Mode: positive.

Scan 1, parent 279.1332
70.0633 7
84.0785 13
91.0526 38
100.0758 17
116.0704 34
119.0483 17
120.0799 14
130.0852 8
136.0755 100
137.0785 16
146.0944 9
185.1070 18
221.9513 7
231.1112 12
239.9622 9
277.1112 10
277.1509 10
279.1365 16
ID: C14H19N2O4+; most likely C14H18N2O4 as [M+H]+. No structure assigned. RT = 0.7 min.
Peaks:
- m/z 231.1112 C13H15N2O2+ loss of CH4O2
- m/z 185.1070 C12H13N2+ loss of C2H6O4
- m/z 136.0755 C8H10NO+
- m/z 130.0852 C6H12NO2+
- m/z 120.0799 C8H10N+
- m/z 119.0483 C8H7O+
- m/z 116.0704 C5H10NO2+
- m/z 100.0758 C5H10NO+

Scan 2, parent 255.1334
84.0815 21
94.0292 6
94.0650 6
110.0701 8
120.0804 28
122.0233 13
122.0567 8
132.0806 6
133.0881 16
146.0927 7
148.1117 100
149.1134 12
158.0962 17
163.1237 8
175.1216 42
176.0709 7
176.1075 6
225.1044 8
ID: C12H19N2O4+; most likely C12H18N2O4 as [M+H]+. No structure assigned. RT = 0.7 min.
Peaks:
- m/z 175.1216 C11H15N2+ loss of CH4O4
- m/z 158.0962 C11H12N+ loss of CH7NO4
- m/z 148.1117 C10H14N+
- m/z 133.0881 C9H11N+•
- m/z 132.0806 C9H10N+
- m/z 122.0233 C6H4NO2+
- m/z 120.0804 C8H10N+
- m/z 94.0650 C6H8N+
- m/z 94.0292 C5H4NO+
Structure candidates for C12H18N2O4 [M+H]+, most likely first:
- pyrraline, NC(CCCCn1c(C=O)ccc1CO)C(=O)O, p=0.30
- other, p=0.70

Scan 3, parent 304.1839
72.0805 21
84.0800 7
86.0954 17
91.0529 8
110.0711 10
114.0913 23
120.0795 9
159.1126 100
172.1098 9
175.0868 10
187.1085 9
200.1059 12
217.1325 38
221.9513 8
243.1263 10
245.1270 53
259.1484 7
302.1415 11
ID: Small ions: 120.0795 C8H10N+, 86.0954 C5H12N+, 84.0800 C5H10N+, 72.0805 C4H10N+. RT = 0.8 min

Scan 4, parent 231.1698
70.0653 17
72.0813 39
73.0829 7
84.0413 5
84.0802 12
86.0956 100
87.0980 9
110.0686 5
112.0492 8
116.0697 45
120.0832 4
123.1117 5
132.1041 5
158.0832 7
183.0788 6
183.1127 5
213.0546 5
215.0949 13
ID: C11H23N2O3+; most likely C11H22N2O3 as [M+H]+. No structure assigned. This scan alone may not settle the call. RT = 0.8 min.
Peaks:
- m/z 183.1127 C9H15N2O2+ loss of C2H8O
- m/z 116.0697 C5H10NO2+
- m/z 86.0956 C5H12N+
- m/z 84.0802 C5H10N+
- m/z 72.0813 C4H10N+
- m/z 70.0653 C4H8N+

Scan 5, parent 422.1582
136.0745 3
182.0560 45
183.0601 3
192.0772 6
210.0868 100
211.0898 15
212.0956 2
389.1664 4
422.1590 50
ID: C19H25ClN5O4+; most likely C19H24ClN5O4 as [M+H]+. No structure assigned. Class: Diazinanes. RT = 1.1 min.
Peaks:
- m/z 422.1590 precursor
- m/z 210.0868 C9H12N3O3+
- m/z 192.0772 C8H15ClNO2+
Structure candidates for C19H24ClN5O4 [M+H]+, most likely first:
- O=c1n(CCCN2CCN(c3ccc(O)c(Cl)c3)CC2)nc2n1C=CC(O)C2O, p=0.50
- other, p=0.50

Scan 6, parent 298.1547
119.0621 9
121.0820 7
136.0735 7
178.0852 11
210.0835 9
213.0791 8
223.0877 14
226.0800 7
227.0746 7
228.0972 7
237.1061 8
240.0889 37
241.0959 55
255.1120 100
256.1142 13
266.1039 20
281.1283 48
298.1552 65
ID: C17H20N3O2+; most likely C17H19N3O2 as [M+H]+. No structure assigned. RT = 1.2 min.
Peaks:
- m/z 298.1552 precursor
- m/z 281.1283 C17H17N2O2+ loss of NH3
- m/z 266.1039 C16H14N2O2+•
- m/z 255.1120 C15H15N2O2+ loss of C2H5N
- m/z 241.0959 C14H13N2O2+ loss of C3H7N
- m/z 240.0889 C14H12N2O2+•
- m/z 178.0852 C10H12NO2+

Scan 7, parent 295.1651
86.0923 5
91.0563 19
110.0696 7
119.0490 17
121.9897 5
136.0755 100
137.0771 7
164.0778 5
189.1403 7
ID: C15H23N2O4+; most likely C15H22N2O4 as [M+H]+. No structure assigned. This scan alone may not settle the call. RT = 1.8 min.
Peaks:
- m/z 136.0755 C8H10NO+
- m/z 119.0490 C8H7O+

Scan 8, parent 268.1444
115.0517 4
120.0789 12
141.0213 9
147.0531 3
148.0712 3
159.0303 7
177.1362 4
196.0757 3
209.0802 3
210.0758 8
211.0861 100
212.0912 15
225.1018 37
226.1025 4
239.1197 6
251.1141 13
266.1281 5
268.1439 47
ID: Tentative formulas, best first: C16H18N3O+ (37% of fragment height). The first would be C16H17N3O as [M+H]+. Under C16H18N3O+: fragments: 225.1018 C14H13N2O+, 211.0861 C13H11N2O+. RT = 2.3 min

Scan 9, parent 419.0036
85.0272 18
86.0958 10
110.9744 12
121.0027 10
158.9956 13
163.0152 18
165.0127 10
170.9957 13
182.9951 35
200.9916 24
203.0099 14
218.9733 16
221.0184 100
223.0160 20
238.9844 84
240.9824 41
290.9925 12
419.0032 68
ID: Small ions: 86.0958 C5H12N+, 85.0272 C4H5O2+. RT = 2.4 min

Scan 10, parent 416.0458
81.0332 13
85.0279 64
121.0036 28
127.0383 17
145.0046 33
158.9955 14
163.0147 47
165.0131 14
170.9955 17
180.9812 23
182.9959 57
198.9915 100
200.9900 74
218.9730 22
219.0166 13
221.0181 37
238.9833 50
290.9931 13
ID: Small ions: 85.0279 C4H5O2+, 81.0332 C5H5O+. RT = 2.4 min

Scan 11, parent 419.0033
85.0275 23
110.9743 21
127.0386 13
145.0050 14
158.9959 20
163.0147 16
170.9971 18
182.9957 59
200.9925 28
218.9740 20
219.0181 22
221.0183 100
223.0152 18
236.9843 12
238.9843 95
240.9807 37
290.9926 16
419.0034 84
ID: Likely Sucralose, OCC1OC(OC2(CCl)OC(CCl)C(O)C2O)C(O)C(O)C1Cl or a close isomer (C12H19Cl3O8, [M+Na]+). Class: Organooxygen compounds. RT = 2.5 min.
Peaks:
- m/z 419.0034 precursor
- m/z 290.9926 C9H14Cl3O4+
- m/z 240.9807 C11H7Cl2O2+
- m/z 238.9843 C6H10Cl2NaO4+
- m/z 223.0152 C11H8ClO3+
- m/z 221.0183 C6H11ClNaO5+
- m/z 200.9925 C6H7ClNaO4+
- m/z 127.0386 C6H7O3+
- m/z 85.0275 C4H5O2+
Structure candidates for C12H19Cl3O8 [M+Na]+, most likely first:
- Sucralose, OCC1OC(OC2(CCl)OC(CCl)C(O)C2O)C(O)C(O)C1Cl, p=0.31
- OC1C(CCl)OC(OC2(CCl)OC(CCl)C(O)C2O)C(O)C1O, p=0.18
- OCC1OC(CCl)(OC2OC(CCl)C(Cl)C(O)C2O)C(O)C1O, p=0.12
- OCC1(OC2OC(CCl)C(Cl)C(O)C2O)OC(CCl)C(O)C1O, p=0.11
- CC1(OC2OC(CO)C(Cl)C(O)C2O)OC(C(Cl)Cl)C(O)C1O, p=0.08
- other, p=0.20

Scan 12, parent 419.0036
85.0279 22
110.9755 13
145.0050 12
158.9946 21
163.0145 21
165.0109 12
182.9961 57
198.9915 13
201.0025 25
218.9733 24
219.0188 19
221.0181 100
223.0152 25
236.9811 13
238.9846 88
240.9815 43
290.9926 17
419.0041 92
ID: Likely Sucralose, OCC1OC(OC2(CCl)OC(CCl)C(O)C2O)C(O)C(O)C1Cl or a close isomer (C12H19Cl3O8, [M+Na]+). RT = 2.5 min.
Peaks:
- m/z 419.0041 precursor
- m/z 290.9926 C9H14Cl3O4+
- m/z 240.9815 C11H7Cl2O2+
- m/z 238.9846 C6H10Cl2NaO4+
- m/z 223.0152 C11H8ClO3+
- m/z 221.0181 C6H11ClNaO5+
- m/z 110.9755 C3H5Cl2+
- m/z 85.0279 C4H5O2+
Structure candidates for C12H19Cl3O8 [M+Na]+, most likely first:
- Sucralose, OCC1OC(OC2(CCl)OC(CCl)C(O)C2O)C(O)C(O)C1Cl, p=0.31
- OC1C(CCl)OC(OC2(CCl)OC(CCl)C(O)C2O)C(O)C1O, p=0.18
- OCC1OC(CCl)(OC2OC(CCl)C(Cl)C(O)C2O)C(O)C1O, p=0.12
- OCC1(OC2OC(CCl)C(Cl)C(O)C2O)OC(CCl)C(O)C1O, p=0.11
- CC1(OC2OC(CO)C(Cl)C(O)C2O)OC(C(Cl)Cl)C(O)C1O, p=0.08
- other, p=0.20

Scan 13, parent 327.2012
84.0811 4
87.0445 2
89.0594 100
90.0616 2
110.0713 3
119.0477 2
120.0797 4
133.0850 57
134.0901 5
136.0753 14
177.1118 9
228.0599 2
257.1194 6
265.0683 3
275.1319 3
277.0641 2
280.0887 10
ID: C14H30O8, seen as [M+H]+; assigned to heptaethylene glycol, OCCOCCOCCOCCOCCOCCOCCO. This scan alone may not settle the call. RT = 2.5 min.
Peaks:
- m/z 177.1118 C8H17O4+
- m/z 133.0850 C6H13O3+
- m/z 89.0594 C4H9O2+
Structure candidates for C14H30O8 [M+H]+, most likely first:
- heptaethylene glycol, OCCOCCOCCOCCOCCOCCOCCO, p=0.92
- other, p=0.08

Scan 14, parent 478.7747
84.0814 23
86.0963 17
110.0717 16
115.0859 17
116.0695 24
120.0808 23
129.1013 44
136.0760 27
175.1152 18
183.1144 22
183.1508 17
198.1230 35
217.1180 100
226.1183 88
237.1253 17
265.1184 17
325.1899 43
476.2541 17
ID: Small ions: 120.0808 C8H10N+, 116.0695 C5H10NO2+, 115.0859 C5H11N2O+, 86.0963 C5H12N+. RT = 2.6 min

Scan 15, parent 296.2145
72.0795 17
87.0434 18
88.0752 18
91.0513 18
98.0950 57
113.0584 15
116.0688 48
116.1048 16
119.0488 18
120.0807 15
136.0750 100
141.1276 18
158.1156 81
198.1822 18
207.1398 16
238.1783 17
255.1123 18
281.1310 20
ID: Small ions: 120.0807 C8H10N+, 88.0752 C4H10NO+, 87.0434 C4H7O2+. RT = 2.7 min

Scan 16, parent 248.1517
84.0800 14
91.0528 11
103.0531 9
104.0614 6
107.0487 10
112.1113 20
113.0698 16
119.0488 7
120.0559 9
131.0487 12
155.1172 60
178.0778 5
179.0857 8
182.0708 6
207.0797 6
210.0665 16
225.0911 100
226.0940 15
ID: Small ions: 155.1172 C8H15N2O+, 113.0698 C5H9N2O+, 112.1113 C7H14N+, 84.0800 C5H10N+. RT = 2.7 min

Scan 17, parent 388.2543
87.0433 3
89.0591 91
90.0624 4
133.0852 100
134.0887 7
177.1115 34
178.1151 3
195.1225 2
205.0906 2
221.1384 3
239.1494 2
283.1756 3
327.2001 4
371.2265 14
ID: Likely Octaethylene glycol, OCCOCCOCCOCCOCCOCCOCCOCCO (C16H34O9, [M+NH4]+). Class: Organooxygen compounds. RT = 2.8 min.
Peaks:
- m/z 371.2265 C16H35O9+ loss of NH3
- m/z 177.1115 C8H17O4+
- m/z 133.0852 C6H13O3+
- m/z 89.0591 C4H9O2+
Structure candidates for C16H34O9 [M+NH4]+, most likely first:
- Octaethylene glycol, OCCOCCOCCOCCOCCOCCOCCOCCO, p=0.89
- other, p=0.11

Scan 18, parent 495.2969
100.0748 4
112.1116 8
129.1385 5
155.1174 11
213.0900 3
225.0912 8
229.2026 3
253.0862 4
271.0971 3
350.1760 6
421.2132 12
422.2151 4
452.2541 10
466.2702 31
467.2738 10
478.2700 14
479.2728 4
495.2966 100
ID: C28H39N4O4+; most likely C28H38N4O4 as [M+H]+. No structure assigned. Class: Macrolactams. RT = 2.8 min.
Peaks:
- m/z 495.2966 precursor
- m/z 478.2700 C28H36N3O4+ loss of NH3
- m/z 466.2702 C27H36N3O4+ loss of CH3N
- m/z 452.2541 C26H34N3O4+ loss of C2H5N
- m/z 350.1760 C25H22N2+•
- m/z 271.0971 C17H11N4+
- m/z 253.0862 C16H13O3+
- m/z 225.0912 C15H13O2+
- m/z 213.0900 C14H13O2+
- m/z 155.1174 C8H15N2O+
- m/z 129.1385 C7H17N2+
- m/z 112.1116 C7H14N+
- m/z 100.0748 C5H10NO+
Structure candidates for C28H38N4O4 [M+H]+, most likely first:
- O=C1CC2NCCCNCCCCN(CCCN1)C(=O)CCc1ccc(O)c(c1)Oc1ccc2cc1 (in silico), p=0.17
- other, p=0.83

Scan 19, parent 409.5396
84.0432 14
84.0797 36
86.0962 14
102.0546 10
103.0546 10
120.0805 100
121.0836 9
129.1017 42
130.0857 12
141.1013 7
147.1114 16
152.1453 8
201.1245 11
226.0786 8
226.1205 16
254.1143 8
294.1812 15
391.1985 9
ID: Small ions: 147.1114 C6H15N2O2+, 130.0857 C6H12NO2+, 129.1017 C6H13N2O+, 120.0805 C8H10N+, 103.0546 C8H7+, 102.0546 C4H8NO2+, 86.0962 C5H12N+, 84.0797 C5H10N+, 84.0432 C4H6NO+. RT = 2.9 min

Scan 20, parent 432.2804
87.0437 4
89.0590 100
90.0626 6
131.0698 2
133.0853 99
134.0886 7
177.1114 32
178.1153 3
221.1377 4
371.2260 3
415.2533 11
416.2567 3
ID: Likely Nonaethylene glycol, OCCOCCOCCOCCOCCOCCOCCOCCOCCO (C18H38O10, [M+NH4]+). RT = 3.0 min.
Peaks:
- m/z 415.2533 C18H39O10+ loss of NH3
- m/z 221.1377 C10H21O5+
- m/z 177.1114 C8H17O4+
- m/z 133.0853 C6H13O3+
- m/z 89.0590 C4H9O2+
- m/z 87.0437 C4H7O2+
Structure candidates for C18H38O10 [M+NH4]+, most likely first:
- Nonaethylene glycol, OCCOCCOCCOCCOCCOCCOCCOCCOCCO, p=0.88
- other, p=0.12

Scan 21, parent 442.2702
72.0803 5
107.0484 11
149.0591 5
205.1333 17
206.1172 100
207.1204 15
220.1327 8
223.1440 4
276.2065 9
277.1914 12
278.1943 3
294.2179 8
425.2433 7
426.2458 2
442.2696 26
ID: C25H36N3O4+; most likely C25H35N3O4 as [M+H]+. No structure assigned. RT = 3.0 min.
Peaks:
- m/z 442.2696 precursor
- m/z 425.2433 C25H33N2O4+ loss of NH3
- m/z 276.2065 C16H26N3O+
- m/z 220.1327 C13H18NO2+
- m/z 206.1172 C12H16NO2+
- m/z 205.1333 C12H17N2O+
- m/z 149.0591 C9H9O2+
- m/z 107.0484 C7H7O+
- m/z 72.0803 C4H10N+
Structure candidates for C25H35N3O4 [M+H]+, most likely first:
- NCCCCN(CCCNC(=O)CCc1ccc(O)cc1)C(=O)CCc1ccc(O)cc1 (in silico), p=0.11
- O=C(CCc1ccc(O)cc1)NCCCCNCCCNC(=O)CCc1ccc(O)cc1 (in silico), p=0.05
- other, p=0.84

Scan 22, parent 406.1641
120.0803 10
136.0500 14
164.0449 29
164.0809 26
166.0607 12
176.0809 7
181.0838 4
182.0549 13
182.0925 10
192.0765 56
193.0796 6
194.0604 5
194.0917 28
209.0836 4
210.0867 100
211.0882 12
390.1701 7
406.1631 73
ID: Tentatively O=c1n(CCCN2CCN(c3cccc(Cl)c3)CC2)nc2n1C=CC(O)C2O or a related isomer (C19H24ClN5O3, [M+H]+). RT = 3.2 min.
Peaks:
- m/z 406.1631 precursor
- m/z 210.0867 C9H12N3O3+
- m/z 194.0917 C9H12N3O2+
- m/z 192.0765 C9H10N3O2+
- m/z 182.0549 C7H8N3O3+
- m/z 181.0838 C5H14ClN4O+
- m/z 176.0809 C9H10N3O+
- m/z 166.0607 C7H8N3O2+
- m/z 164.0809 C8H10N3O+
- m/z 164.0449 C7H6N3O2+
- m/z 136.0500 C6H6N3O+
- m/z 120.0803 C8H10N+
Structure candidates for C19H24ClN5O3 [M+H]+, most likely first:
- O=c1n(CCCN2CCN(c3cccc(Cl)c3)CC2)nc2n1C=CC(O)C2O, p=0.31
- other, p=0.69

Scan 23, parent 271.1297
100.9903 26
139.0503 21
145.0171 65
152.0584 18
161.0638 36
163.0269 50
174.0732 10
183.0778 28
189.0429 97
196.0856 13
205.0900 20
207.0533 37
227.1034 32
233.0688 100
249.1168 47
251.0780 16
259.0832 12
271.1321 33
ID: Probably not a sample metabolite as such: calcium adduct ion, CaC9H24N2O3Na+. RT = 3.2 min

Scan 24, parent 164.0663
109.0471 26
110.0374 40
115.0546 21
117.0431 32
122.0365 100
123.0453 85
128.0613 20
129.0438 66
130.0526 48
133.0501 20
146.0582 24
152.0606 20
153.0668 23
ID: Unassigned. RT = 3.3 min

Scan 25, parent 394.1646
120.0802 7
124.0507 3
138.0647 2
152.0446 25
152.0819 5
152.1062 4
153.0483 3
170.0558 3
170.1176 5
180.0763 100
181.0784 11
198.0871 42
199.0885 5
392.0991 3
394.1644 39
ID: Tentative formulas, best first: C15H28N3O7S+ (89% of fragment height). Small ions: 170.1176 C9H16NO2+, 152.0446 C6H6N3O2+, 120.0802 C8H10N+. RT = 3.3 min

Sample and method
Source: Homo sapiens
Instrument: maXis
Preparation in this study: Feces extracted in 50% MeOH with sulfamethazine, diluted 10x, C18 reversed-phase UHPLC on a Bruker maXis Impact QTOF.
Material: feces
Extract: 50% methanol
Treatment: no buffer
Method: C18 RP-UHPLC, Bruker maXis Impact
Clinical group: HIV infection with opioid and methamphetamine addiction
Title: SEED - HNRC MIBI HIV fecal samples 04042019
MassIVE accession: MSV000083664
